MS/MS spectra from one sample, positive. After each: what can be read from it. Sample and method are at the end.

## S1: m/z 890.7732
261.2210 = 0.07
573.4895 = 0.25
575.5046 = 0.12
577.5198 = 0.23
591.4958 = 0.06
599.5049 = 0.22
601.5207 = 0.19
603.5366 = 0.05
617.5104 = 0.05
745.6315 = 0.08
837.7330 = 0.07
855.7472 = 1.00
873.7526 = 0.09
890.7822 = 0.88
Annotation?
Ion formula probably C55H102NO7+. What was isolated is the M+2 isotope of that ion. Confidence 0.71. Retention time: 9.3 min.

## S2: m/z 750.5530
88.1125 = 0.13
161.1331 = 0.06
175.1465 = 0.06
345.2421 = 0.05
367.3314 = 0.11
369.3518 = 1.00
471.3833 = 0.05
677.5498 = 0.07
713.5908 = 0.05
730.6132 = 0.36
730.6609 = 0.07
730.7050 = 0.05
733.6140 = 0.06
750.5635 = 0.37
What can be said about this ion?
Small ions: 161.1331 C12H17+, 88.1125 C5H14N+. Retention time: 9.7 min.

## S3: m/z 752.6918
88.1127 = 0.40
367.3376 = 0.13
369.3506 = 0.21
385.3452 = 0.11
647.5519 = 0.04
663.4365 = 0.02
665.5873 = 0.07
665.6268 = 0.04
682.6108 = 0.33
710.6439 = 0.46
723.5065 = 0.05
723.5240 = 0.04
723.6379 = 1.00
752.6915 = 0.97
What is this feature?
Mass differences fit C3H6 to 710.6439. Small ions: 88.1127 C5H14N+. Retention time: 9.9 min.

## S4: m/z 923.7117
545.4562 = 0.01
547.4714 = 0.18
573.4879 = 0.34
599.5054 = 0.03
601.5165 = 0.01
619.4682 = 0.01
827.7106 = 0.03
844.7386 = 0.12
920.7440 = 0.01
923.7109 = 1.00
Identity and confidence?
Ion formula probably C59H96NaO6+. Retention time: 10.0 min.
Peak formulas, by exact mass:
  m/z 599.5054 C39H67O4+
  m/z 923.7109 C59H96NaO6+ (precursor)

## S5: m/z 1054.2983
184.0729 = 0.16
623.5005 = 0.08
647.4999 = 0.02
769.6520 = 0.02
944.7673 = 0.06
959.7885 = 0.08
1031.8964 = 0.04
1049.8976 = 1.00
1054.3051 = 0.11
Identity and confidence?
Likely siloxane background ion. A better scan would help confirm this. Confidence 0.93. Retention time: 10.0 min.

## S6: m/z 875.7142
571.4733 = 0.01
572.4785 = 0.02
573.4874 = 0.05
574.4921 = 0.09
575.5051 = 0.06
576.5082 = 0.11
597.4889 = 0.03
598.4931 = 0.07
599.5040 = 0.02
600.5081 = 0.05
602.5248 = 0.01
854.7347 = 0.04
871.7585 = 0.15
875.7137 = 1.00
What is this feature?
Ion formula probably C55H96NaO6+. Confidence 0.56. Retention time: 10.1 min.
Peak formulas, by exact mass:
  m/z 575.5051 C37H67O4+
  m/z 875.7137 C55H96NaO6+ (precursor)

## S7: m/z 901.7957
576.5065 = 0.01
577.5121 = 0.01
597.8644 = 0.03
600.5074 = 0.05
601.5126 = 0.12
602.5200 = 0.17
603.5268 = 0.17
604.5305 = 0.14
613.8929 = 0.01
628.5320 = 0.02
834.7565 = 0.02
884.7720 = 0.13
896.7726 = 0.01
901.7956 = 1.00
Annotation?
Ion formula probably C56H105N2O6+. This ion alone may not settle the call. Confidence 0.87. Retention time: 10.3 min.
Peak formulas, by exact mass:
  m/z 577.5121 C32H69N2O6+
  m/z 601.5126 C34H69N2O6+
  m/z 604.5305 C38H70NO4+
  m/z 628.5320 C40H70NO4+
  m/z 834.7565 C52H100NO6+ (C4H5N lost)
  m/z 884.7720 C56H102NO6+ (NH3 lost)
  m/z 901.7956 C56H105N2O6+ (precursor)

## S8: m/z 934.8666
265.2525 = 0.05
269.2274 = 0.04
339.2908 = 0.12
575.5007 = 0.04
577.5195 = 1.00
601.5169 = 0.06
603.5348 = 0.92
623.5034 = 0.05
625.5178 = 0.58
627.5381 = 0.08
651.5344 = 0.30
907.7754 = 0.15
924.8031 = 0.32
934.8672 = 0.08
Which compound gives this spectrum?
Ion formula probably C59H114NO6+. Retention time: 10.5 min.

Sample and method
Species: Mus musculus
Preparation in this study: Plasma from 10-month-old offspring analysed by untargeted QTOF LC-MS; pooled plasma, experiment pool and lipid standard runs included.
Material: plasma
Time: 10 months
Treatment: maternal Western high-fat diet, no BPA
Study: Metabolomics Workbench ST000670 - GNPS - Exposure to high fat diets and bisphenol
